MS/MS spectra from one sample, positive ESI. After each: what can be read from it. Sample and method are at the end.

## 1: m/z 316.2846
very strong [> 50 %] | 240.2325 [C15H30NO+ loss of C3H8O2]
strong [20–50 %] | 316.2812 [C18H38NO3+ (precursor)]
medium [5–20 %] | 241.2359
weak [≤ 5 %] | 299.8931 / 297.8997 / 288.8916 / 270.0453 / 269.9004 / 240.2809 / 239.0769 / 233.9019 / 219.0202 / 116.1076
Ion formula probably C18H38NO3+. A better scan would help confirm this. Observed at 5.8 min.
Possible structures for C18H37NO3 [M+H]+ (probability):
N,N-bis(2-hydroxyethyl)tetradecanamide, CCCCCCCCCCCCCC(=O)N(CCO)CCO (0.21)
none of these (0.79)

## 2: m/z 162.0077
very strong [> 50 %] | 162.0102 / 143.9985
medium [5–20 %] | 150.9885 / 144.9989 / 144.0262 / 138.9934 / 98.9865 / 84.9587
Reads as inorganic or metal-containing ion. A better scan would help confirm this. Observed at 5.8 min.

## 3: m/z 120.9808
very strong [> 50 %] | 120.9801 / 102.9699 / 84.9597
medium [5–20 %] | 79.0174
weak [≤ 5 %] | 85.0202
Likely calcium adduct ion: CaCH5O4+. A better scan would help confirm this. Observed at 5.9 min.

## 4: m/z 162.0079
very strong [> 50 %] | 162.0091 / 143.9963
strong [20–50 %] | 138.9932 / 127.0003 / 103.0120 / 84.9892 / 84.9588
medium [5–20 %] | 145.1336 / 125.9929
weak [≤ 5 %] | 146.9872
Reads as inorganic or metal-containing ion. A better scan would help confirm this. Observed at 5.9 min.

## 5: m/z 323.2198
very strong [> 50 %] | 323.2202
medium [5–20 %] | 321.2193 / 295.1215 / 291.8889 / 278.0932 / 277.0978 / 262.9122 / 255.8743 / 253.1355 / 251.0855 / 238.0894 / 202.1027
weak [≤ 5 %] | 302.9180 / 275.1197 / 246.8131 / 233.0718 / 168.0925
Ion formula C17H32NaO4+; adduct and structure open. Another ion of the same compound would help confirm this. Observed at 6.0 min.

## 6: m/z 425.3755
very strong [> 50 %] | 322.3127 [C21H40NO+]
strong [20–50 %] | 323.3206
medium [5–20 %] | 425.3787 [C25H49N2O3+ (precursor)] / 423.1710 / 417.8195 / 415.4913 / 401.4142 / 399.1922 / 388.8159 / 379.0164 / 368.8690 / 366.1945 / 365.1469 / 363.2279 / 363.1479 / 329.8882 / 299.9003 / 291.9090 / 274.1260 / 269.9154 / 238.1340 / 153.0215
Tentatively CCCCCCCCC=CCCCCCCCC(=O)NCCC[N+](C)(C)CC(=O)[O-] or a related isomer (C25H48N2O3, [M+H]+). A better scan would help confirm this. Observed at 6.1 min.
Possible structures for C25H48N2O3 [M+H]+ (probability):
CCCCCCCCC=CCCCCCCCC(=O)NCCC[N+](C)(C)CC(=O)[O-] (0.57)
none of these (0.43)

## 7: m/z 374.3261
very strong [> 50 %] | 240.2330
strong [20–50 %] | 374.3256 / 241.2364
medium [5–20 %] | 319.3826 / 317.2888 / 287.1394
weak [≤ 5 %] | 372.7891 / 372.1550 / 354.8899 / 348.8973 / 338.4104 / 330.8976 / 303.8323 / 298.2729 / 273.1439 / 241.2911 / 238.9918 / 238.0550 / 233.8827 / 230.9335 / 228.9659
Tentative formulas, best first: C21H44NO4+ 0.11. Observed at 6.1 min.

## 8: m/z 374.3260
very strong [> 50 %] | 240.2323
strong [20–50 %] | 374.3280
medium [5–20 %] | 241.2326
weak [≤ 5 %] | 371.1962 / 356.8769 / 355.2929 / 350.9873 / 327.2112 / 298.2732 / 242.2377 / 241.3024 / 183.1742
Tentative formulas, best first: C21H44NO4+ 0.12. Observed at 6.1 min.

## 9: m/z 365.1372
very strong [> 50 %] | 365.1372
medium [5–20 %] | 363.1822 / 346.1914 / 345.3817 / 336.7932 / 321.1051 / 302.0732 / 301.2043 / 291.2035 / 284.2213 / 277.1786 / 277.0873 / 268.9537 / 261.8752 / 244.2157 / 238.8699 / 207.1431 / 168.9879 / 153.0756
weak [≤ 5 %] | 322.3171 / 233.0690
Ion formula C20H22NaO5+; adduct and structure open. Another ion of the same compound would help confirm this. Observed at 6.1 min.

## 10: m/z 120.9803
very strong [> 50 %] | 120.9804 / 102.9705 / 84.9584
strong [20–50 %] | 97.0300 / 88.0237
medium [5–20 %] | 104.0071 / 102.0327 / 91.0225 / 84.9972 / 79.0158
Reads as inorganic or metal-containing ion. A better scan would help confirm this. Observed at 6.2 min.

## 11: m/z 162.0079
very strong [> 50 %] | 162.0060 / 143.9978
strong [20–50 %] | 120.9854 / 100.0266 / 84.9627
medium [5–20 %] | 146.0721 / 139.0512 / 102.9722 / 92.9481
Reads as inorganic or metal-containing ion. Observed at 6.2 min.

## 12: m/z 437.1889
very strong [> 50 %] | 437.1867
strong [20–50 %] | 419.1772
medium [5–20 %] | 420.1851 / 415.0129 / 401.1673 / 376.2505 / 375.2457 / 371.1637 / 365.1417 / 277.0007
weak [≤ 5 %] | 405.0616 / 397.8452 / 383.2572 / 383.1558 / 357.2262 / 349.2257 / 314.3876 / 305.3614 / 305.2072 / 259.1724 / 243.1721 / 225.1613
Precursor loses H2O to 419.1772, 2 H2O to 401.1673, 3 H2O to 383.1558. Observed at 6.2 min.

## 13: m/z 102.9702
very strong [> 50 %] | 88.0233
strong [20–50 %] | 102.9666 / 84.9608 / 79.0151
Reads as inorganic or metal-containing ion. A better scan would help confirm this. Observed at 6.2 min.

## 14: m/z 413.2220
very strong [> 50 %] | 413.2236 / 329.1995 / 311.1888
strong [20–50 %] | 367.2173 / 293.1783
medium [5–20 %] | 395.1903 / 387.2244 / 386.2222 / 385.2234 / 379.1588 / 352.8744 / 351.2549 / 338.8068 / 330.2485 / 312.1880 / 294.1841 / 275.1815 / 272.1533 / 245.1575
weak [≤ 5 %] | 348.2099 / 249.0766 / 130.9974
Tentative formulas, best first: C19H33N4O4S+ 0.12. Precursor loses CH2O2 to 367.2173. Observed at 6.8 min.

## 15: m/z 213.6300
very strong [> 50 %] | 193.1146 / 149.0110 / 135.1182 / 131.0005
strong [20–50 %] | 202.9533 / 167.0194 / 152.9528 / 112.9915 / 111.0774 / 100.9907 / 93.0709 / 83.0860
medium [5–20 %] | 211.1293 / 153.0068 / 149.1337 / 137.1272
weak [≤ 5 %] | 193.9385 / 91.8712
Not annotated. Observed at 6.8 min.

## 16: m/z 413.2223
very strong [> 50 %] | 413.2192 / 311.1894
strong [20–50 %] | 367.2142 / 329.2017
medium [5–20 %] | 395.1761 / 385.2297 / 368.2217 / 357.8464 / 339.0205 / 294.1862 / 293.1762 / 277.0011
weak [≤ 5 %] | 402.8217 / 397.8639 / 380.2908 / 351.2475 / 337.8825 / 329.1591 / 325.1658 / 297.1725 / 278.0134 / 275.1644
Precursor loses CO to 385.2297, CH2O2 to 367.2142. Observed at 6.8 min.

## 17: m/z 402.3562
very strong [> 50 %] | 268.2655 [C17H34NO+]
strong [20–50 %] | 402.3529 / 340.2709 / 269.2648
medium [5–20 %] | 400.3127 / 372.3759 / 341.2811 / 334.9971 / 282.8359 / 261.8781 / 192.1035
weak [≤ 5 %] | 386.8960 / 384.3439 / 382.2757 / 368.8703 / 359.2430 / 354.8909 / 312.2972 / 270.2653 / 268.2328 / 207.0515 / 192.1582 [C9H22NO3+]
Ion formula probably C23H48NO4+. A better scan would help confirm this. Observed at 6.8 min.

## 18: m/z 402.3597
very strong [> 50 %] | 268.2623 [C17H34NO+]
strong [20–50 %] | 402.3594 [C23H48NO4+ (precursor)]
medium [5–20 %] | 400.3160 / 394.7436 / 384.2938 / 373.2267 / 338.1570 / 317.1994 / 299.1906 / 282.1756 / 281.1788 / 269.2668 / 246.1241
weak [≤ 5 %] | 387.3271 / 341.1999 / 339.1846 / 335.0020 / 329.9297 / 312.1030 / 303.2251 / 286.2643 / 285.1720
A weak lead: Cer 23:0;O3, C23H47NO4, [M+H]+. A better scan would help confirm this. Observed at 6.9 min.

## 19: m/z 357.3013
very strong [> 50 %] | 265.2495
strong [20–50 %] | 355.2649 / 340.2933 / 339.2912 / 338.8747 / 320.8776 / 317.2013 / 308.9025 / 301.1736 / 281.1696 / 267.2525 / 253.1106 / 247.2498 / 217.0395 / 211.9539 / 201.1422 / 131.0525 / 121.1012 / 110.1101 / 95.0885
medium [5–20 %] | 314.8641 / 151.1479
Ion formula probably C21H41O4+. Much of the strong signal is not assigned to this ion. Observed at 7.3 min.

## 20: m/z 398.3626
very strong [> 50 %] | 322.3124 [C21H40NO+ loss of C3H8O2]
strong [20–50 %] | 398.3608 [C24H48NO3+ (precursor)] / 323.3134
medium [5–20 %] | 134.1162 [C6H16NO2+]
weak [≤ 5 %] | 389.7284 / 377.7812 / 376.7730 / 367.3735 / 324.3237 / 311.9157 / 310.9085
Ion formula probably C24H48NO3+. A better scan would help confirm this. Observed at 7.3 min.

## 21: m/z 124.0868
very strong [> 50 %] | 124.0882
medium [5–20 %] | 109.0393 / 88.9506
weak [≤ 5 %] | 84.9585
Ion formula probably C6H10N3+. Observed at 7.6 min.

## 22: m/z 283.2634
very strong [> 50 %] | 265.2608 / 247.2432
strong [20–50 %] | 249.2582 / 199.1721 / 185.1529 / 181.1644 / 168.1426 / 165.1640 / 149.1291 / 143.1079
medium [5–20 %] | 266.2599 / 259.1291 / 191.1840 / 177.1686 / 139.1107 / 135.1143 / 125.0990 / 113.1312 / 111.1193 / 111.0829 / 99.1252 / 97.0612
Likely formula C18H34O2 ([M+H]+, ion C18H35O2+). Much of the strong signal is not assigned to this ion. Observed at 7.7 min.

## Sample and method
Organism: Homo sapiens
MS platform: maXis
This injection: extract: ethanol-water 1:1; clinical group: healthy; method: C18 reverse phase, ESI positive, maXis; material: facial skin swab
Project: Shiseido skin samples
